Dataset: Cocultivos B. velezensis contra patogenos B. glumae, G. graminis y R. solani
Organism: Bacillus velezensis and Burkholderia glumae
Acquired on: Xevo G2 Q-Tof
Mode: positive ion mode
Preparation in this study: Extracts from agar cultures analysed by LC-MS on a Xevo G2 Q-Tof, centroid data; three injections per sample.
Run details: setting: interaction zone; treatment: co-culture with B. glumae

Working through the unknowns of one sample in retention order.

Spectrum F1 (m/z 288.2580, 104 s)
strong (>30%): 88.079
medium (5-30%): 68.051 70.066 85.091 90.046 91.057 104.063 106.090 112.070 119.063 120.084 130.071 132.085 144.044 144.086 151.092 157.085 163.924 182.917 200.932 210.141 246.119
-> Small ions: 70.066 C4H8N+. No confident formula. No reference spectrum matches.

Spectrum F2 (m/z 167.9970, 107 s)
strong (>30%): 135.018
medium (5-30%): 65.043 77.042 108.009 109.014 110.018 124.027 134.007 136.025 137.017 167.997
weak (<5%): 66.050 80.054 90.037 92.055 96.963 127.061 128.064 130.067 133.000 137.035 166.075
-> Candidate ion formulas, none certain: C3H6NO5S+ (34% of fragment height). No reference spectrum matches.

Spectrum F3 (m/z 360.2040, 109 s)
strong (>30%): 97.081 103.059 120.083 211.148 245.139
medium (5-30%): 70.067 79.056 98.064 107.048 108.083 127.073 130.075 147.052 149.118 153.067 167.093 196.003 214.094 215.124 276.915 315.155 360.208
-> Small ions: 153.067 C7H9N2O2+, 149.118 C7H17O3+, 79.056 C6H7+. No confident formula. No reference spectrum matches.

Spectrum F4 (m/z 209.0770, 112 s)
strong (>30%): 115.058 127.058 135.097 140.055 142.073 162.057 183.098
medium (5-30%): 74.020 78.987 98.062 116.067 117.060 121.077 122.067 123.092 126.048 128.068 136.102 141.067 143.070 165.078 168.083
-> Small ions: 141.067 C6H9N2O2+, 121.077 C7H9N2+. No confident formula. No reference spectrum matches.

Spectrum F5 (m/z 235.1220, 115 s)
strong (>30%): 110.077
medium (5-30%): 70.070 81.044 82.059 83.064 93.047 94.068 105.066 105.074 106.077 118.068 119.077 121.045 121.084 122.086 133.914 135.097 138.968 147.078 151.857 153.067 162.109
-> Small ions: 105.066 C3H9N2O2+. No confident formula. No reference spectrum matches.

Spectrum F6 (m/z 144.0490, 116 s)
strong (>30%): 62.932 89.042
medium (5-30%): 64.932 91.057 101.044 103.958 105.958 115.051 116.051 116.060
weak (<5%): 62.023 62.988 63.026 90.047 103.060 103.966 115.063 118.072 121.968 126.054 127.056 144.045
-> Ion formula C6H10NOS+; adduct and structure open. Another ion of the same compound would help confirm this. Much of the strong signal is not assigned to this ion.

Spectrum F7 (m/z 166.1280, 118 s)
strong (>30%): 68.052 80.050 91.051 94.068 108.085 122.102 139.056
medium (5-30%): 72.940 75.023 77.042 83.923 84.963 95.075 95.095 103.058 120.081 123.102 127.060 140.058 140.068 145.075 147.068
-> No confident formula. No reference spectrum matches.

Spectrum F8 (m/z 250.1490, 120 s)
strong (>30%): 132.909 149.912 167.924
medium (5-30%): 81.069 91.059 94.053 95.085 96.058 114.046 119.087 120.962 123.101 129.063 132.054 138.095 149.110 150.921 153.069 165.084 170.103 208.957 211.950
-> No confident formula. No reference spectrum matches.

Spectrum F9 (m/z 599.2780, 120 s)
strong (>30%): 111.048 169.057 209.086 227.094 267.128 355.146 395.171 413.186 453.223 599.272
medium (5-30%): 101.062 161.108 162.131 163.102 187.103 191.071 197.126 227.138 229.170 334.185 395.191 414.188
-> Small ions: 161.108 C10H13N2+. No confident formula. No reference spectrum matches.

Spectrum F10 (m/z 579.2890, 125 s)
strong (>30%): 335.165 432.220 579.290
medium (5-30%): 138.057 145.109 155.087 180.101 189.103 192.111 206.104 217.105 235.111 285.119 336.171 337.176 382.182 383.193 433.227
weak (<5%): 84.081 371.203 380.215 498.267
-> Small ions: 155.087 C12H11+, 145.109 C5H13N4O+. No confident formula. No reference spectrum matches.

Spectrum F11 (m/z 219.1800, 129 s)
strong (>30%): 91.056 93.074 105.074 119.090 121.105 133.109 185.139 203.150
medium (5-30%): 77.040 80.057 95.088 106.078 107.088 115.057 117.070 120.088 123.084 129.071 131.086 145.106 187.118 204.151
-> No confident formula. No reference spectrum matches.

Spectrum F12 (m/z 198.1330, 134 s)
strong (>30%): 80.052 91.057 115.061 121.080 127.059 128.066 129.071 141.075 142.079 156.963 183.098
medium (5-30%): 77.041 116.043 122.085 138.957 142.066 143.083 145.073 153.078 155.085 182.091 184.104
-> Best ion formula, uncertain: C11H20NS+. This scan alone may not settle the call. Much of the strong signal is not assigned to this ion.

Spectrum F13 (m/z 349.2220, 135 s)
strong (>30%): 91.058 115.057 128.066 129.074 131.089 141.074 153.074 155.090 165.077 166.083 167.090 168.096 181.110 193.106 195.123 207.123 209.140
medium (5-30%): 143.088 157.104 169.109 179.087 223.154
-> Candidate ion formulas, none certain: C21H33O2S+ (51% of fragment height). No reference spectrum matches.

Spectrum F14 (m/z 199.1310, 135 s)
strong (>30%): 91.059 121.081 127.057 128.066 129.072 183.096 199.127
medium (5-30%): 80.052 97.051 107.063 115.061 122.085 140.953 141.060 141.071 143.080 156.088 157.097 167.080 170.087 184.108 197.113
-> Small ions: 97.051 C3H5N4+. No confident formula. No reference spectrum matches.

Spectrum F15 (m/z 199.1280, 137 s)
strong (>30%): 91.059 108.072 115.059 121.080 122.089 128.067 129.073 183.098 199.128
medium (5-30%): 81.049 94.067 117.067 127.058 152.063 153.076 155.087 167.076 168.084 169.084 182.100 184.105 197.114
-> Neutral losses: C6H6 to 121.080. No confident formula. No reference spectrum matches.

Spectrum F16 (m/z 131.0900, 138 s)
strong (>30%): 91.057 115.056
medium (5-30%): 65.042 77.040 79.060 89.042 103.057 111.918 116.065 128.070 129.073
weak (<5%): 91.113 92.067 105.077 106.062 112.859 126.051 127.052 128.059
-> Neutral losses: C3H6 to 89.042. Best ion formula, uncertain: C7H15S+.

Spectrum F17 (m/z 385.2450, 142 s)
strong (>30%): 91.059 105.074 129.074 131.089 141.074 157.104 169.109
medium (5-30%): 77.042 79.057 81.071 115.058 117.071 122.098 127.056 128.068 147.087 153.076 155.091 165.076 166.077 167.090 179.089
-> Small ions: 169.109 C7H13N4O+, 117.071 C9H9+, 81.071 C6H9+. No confident formula. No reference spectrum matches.

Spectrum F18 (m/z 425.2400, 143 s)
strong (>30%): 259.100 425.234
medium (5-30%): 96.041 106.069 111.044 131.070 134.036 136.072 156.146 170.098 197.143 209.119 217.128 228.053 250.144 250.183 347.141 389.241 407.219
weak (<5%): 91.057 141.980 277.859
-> Small ions: 170.098 C12H12N+. No confident formula. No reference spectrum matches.

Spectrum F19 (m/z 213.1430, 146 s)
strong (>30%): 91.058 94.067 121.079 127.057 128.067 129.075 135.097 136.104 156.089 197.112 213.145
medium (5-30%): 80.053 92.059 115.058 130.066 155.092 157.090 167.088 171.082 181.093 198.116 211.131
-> No confident formula. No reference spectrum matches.

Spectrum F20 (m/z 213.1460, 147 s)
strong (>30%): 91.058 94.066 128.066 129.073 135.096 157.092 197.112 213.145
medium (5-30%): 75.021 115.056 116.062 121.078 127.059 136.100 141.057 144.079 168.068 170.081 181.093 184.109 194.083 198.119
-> No confident formula. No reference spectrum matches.

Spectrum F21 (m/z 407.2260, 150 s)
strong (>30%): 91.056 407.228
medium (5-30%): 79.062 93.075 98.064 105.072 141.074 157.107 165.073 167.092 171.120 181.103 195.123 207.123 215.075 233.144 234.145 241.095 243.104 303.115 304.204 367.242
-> No confident formula. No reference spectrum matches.

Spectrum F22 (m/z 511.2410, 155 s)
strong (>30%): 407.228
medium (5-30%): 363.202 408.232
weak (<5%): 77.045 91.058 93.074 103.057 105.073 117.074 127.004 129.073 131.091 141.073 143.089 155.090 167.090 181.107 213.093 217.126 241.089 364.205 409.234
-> Candidate ion formulas, none certain: C26H39O8S+ (78% of fragment height). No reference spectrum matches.
